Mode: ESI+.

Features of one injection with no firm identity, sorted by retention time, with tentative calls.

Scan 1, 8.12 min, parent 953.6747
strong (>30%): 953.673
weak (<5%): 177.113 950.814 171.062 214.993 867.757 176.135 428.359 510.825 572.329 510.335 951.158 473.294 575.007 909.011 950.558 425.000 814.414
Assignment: Ion formula probably C48H98NaO16+. This ion alone may not settle the call.

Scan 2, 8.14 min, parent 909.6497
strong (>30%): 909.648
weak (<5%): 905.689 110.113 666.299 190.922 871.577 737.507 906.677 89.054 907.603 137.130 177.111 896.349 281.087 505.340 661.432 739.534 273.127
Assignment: Ion formula probably C46H94NaO15+. This ion alone may not settle the call.

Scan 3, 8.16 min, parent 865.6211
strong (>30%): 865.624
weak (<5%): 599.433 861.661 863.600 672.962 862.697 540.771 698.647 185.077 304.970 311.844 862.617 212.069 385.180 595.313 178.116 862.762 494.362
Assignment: Ion formula probably C44H90NaO14+. This ion alone may not settle the call.

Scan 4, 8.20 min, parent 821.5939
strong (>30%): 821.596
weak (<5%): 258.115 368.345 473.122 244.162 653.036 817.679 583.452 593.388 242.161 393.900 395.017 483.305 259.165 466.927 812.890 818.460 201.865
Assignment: Ion formula probably C42H86NaO13+. This ion alone may not settle the call.

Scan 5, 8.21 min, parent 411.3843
strong (>30%): 109.101 [C8H13+]
medium (5-30%): 127.111 [C8H15O+] 267.272 110.104 173.133 [C13H17+] 119.080 219.171 393.380
weak (<5%): 127.087 83.086 [C6H11+] 142.084 367.334 137.131 283.088 228.890 199.163 159.115 255.223
Assignment: Ion formula C26H51O3+; adduct and structure open. A better scan would help confirm this. (p = 0.95)

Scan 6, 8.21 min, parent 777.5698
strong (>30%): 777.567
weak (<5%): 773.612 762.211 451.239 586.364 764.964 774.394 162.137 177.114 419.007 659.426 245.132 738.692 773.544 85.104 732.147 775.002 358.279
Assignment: Ion formula C40H82NaO12+; adduct and structure open. This ion alone may not settle the call.

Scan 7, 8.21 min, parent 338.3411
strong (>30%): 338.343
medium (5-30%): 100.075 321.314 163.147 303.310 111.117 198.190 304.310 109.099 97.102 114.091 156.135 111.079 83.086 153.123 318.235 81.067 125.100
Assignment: Likely the lipid FA 22:1 amide (C22H43NO, [M+H]+).

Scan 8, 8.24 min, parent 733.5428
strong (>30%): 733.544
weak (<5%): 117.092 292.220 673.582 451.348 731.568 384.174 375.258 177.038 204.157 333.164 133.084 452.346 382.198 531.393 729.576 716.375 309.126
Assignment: Ion formula C38H78NaO11+; adduct and structure open. This ion alone may not settle the call.

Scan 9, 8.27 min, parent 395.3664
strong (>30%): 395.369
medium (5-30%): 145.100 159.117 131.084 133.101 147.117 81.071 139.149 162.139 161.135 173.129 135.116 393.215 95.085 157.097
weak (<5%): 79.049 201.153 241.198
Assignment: Fragments with one fitting formula: 147.117 C11H15+, 133.101 C10H13+, 95.085 C7H11+.

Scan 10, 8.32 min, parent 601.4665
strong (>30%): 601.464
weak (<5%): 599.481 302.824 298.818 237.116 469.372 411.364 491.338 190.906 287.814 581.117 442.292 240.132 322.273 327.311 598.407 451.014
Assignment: Ion formula probably C32H66NaO8+. This ion alone may not settle the call.

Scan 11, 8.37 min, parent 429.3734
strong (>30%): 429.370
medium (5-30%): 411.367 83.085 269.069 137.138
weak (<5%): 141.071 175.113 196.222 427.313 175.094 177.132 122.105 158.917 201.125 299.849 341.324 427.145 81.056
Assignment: Ion formula C29H49O2+; adduct and structure open. A better scan would help confirm this.

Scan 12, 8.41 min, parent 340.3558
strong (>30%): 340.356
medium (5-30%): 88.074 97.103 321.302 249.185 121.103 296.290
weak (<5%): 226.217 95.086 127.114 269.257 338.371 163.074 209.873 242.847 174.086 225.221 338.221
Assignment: Ion formula probably C22H46NO+. A better scan would help confirm this.

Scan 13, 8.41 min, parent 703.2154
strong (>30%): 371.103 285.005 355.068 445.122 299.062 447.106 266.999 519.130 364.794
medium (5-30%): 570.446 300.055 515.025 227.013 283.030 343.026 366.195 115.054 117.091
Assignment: Fragments with one fitting formula: 117.091 C6H13O2+, 115.054 C9H7+.

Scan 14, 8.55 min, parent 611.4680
strong (>30%): 423.362 [C30H47O+] 424.367
medium (5-30%): 609.416 425.369 284.819 321.251 169.052 109.098 185.114 184.856 591.492 287.102 386.765 531.693 285.219 162.906 440.039 217.098
Assignment: Ion formula probably C39H63O5+. (p = 0.57)

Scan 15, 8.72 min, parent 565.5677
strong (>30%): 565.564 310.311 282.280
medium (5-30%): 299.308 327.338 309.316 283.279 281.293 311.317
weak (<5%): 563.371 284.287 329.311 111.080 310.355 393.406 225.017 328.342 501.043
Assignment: Ion formula C36H73N2O2+; adduct and structure open. A better scan would help confirm this.

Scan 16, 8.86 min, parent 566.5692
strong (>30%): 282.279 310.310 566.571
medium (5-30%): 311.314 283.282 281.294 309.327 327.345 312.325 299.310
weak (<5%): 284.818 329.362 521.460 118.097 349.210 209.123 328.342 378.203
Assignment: Likely N-[2-(hexadecanoylamino)ethyl]octadecanamide, CCCCCCCCCCCCCCCCCC(=O)NCCNC(=O)CCCCCCCCCCCCCCC or a close isomer (C36H72N2O2, [M+H]+). What was isolated is the M+1 isotope of that ion. (p = 0.74)

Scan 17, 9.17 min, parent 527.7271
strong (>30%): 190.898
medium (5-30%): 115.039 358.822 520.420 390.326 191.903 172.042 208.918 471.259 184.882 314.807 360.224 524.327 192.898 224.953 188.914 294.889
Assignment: Likely inorganic or metal-containing ion. (p = 0.65)

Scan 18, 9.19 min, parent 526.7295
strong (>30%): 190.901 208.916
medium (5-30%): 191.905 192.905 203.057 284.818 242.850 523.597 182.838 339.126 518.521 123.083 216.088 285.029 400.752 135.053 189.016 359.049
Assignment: Likely inorganic or metal-containing ion. A better scan would help confirm this. (p = 0.65)

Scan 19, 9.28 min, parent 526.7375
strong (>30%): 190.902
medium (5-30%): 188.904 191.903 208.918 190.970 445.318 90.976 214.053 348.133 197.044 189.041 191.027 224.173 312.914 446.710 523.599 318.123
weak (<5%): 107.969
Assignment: Likely inorganic or metal-containing ion. (p = 0.65)

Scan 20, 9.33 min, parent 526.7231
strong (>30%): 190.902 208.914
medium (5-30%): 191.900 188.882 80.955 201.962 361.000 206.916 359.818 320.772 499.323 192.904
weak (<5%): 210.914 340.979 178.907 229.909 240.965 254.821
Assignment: Likely inorganic or metal-containing ion. (p = 0.80)

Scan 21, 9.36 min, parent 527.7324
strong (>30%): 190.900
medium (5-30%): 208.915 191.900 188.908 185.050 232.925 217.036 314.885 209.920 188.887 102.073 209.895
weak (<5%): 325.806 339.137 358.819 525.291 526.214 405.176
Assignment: Likely inorganic or metal-containing ion. (p = 0.65)

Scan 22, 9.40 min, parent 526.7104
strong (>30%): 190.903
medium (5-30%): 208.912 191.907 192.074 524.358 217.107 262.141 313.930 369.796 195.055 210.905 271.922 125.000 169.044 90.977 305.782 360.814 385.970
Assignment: Likely inorganic or metal-containing ion. (p = 0.65)

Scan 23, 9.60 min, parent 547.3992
strong (>30%): 305.137 [C17H21O5+] 193.012 [C9H5O5+]
medium (5-30%): 306.139 323.152 113.133 [C8H17+] 324.152 435.280 80.949 140.904 194.021 545.369
weak (<5%): 244.922 176.994 308.348 193.037 307.135 323.071 460.996
Assignment: Ion C33H55O6+, likely [M+H]+ of C33H54O6; structure open. Class: Benzene and substituted derivatives. A better scan would help confirm this. (p = 0.88).
Structure candidates for C33H54O6 [M+H]+, most likely first: Tris(2-ethylhexyl)trimellitate, CCCCC(CC)COC(=O)c1ccc(C(=O)OCC(CC)CCCC)c(C(=O)OCC(CC)CCCC)c1: 19%; trioctyl benzene-1,2,4-tricarboxylate, CCCCCCCCOC(=O)c1ccc(C(=O)OCCCCCCCC)c(C(=O)OCCCCCCCC)c1: 17%; not listed: 64%

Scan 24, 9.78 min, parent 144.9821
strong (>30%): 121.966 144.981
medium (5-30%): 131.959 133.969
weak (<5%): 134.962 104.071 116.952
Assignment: Likely inorganic or metal-containing ion. (p = 0.80)

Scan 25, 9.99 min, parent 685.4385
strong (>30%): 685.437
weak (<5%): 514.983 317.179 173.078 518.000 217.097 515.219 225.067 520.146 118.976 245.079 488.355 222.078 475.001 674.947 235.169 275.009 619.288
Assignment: Ion formula probably C42H63NaO4P+. This ion alone may not settle the call.
